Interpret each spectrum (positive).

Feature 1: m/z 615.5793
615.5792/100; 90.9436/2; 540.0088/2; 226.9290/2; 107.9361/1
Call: Likely inorganic or metal-containing ion. Elutes at 535 s.

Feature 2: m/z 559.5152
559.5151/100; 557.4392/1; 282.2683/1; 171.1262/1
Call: Likely inorganic or metal-containing ion. This scan alone may not settle the call. Elutes at 514 s.

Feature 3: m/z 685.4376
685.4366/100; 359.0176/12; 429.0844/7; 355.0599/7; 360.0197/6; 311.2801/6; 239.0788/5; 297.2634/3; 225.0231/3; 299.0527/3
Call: Tentative composition C42H63NaO4P+. This ion alone may not settle the call. Elutes at 531 s.

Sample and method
Organism or sample type: Staphylococcus sp.
Instrument: impact HD
Study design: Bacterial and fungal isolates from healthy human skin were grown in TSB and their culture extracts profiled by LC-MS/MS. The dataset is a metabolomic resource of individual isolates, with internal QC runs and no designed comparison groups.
Medium: TSB
Setting: human skin isolate
Material: culture extract of skin isolate
Extract: SPE HLB, 100% MeOH elution
Title: Human Skin Microbiome Isolates
MassIVE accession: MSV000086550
